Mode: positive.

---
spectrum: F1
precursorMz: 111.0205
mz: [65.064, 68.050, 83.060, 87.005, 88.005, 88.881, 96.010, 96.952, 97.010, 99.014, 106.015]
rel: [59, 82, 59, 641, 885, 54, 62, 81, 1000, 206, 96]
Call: No confident formula. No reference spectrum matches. RT = 10.9 min

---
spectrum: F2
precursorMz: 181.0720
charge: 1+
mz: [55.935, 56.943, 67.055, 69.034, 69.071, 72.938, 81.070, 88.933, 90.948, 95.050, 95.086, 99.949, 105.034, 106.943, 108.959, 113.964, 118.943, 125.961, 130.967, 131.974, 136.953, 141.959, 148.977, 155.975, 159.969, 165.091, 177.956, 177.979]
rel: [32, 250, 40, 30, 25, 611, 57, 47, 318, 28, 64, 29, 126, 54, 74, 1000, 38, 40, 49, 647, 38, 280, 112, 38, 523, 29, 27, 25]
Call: Ion formula probably C7H9N4O2+. The call may need more than this one scan. Some main peaks are unassigned, so the spectrum may be mixed. RT = 0.6 min

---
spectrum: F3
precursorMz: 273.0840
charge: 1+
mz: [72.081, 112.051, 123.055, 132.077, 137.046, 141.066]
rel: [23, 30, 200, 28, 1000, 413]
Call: Possibly a dimer of the ion at 137.046. Low-mass fragments fit 137.046 C5H5N4O+, 123.055 C6H7N2O+. No confident formula. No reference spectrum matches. RT = 1.3 min

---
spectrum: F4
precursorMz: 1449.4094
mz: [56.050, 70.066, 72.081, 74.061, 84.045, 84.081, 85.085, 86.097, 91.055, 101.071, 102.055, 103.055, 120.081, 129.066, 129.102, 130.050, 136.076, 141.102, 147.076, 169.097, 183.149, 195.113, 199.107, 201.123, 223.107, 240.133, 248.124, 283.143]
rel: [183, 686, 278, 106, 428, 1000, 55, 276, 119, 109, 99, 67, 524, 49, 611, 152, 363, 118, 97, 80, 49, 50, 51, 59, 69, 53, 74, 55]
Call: Low-mass fragments fit 129.102 C6H13N2O+, 120.081 C8H10N+, 103.055 C8H7+, 102.055 C4H8NO2+, 101.071 C4H9N2O+, 91.055 C7H7+, 86.097 C5H12N+, 84.081 C5H10N+, 84.045 C4H6NO+, 74.061 C3H8NO+, 72.081 C4H10N+, 70.066 C4H8N+. Possible markers: 120.081 (phenylalanine immonium), 86.097 (leucine or isoleucine immonium), 84.081 (lysine or pipecolate immonium). No confident formula. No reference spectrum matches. RT = 8.1 min

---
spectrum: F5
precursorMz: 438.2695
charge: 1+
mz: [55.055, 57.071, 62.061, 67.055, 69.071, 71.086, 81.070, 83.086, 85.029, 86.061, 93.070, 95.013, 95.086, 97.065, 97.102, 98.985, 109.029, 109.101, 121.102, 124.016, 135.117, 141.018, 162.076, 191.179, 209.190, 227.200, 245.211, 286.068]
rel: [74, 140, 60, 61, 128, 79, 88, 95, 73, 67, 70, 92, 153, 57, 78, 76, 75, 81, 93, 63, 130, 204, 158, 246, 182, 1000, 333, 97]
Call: Likely formula C20H36O9 ([M+NH4]+, ion C20H40NO9+). Confidence 0.97. RT = 7.2 min.
Peak formulas, by exact mass: 209.190 C14H25O+; 191.179 C14H23+; 162.076 C6H12NO4+; 141.018 C6H5O4+; 135.117 C10H15+; 121.102 C9H13+; 109.101 C8H13+; 109.029 C6H5O2+; 97.102 C7H13+; 97.065 C6H9O+; 95.086 C7H11+; 95.013 C5H3O2+; 93.070 C7H9+; 85.029 C4H5O2+; 83.086 C6H11+; 81.070 C6H9+; 71.086 C5H11+; 69.071 C5H9+; 67.055 C5H7+; 57.071 C4H9+; 55.055 C4H7+

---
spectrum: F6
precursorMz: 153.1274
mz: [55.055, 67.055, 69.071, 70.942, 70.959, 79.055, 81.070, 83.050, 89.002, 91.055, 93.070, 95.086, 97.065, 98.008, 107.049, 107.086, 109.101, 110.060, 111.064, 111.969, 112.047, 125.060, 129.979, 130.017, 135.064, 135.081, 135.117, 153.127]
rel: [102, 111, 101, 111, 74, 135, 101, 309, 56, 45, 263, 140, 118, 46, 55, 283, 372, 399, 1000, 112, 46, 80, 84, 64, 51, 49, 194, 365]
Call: Composition C10H17O+; not identified further. Confidence 1.00. RT = 5.0 min.
Peak formulas, by exact mass: 153.127 precursor; 135.117 C10H15+ loss of H2O; 109.101 C8H13+ loss of C2H4O; 107.086 C8H11+ loss of C2H6O; 97.065 C6H9O+ loss of C4H8; 95.086 C7H11+ loss of C3H6O; 93.070 C7H9+ loss of C3H8O; 91.055 C7H7+ loss of C3H10O; 83.050 C5H7O+ loss of C5H10; 81.070 C6H9+ loss of C4H8O; 79.055 C6H7+ loss of C4H10O; 69.071 C5H9+ loss of C5H8O; 67.055 C5H7+ loss of C5H10O; 55.055 C4H7+ loss of C6H10O
Possible structures for C10H16O [M+H]+ (probability): Pulegone, CC(C)=C1CCC(C)CC1=O (0.11); not listed (0.89)

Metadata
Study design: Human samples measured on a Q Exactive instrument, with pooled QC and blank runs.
Run type: pooled QC
Method: Q Exactive
Dataset: data grenoble-08-06-2020-blabla
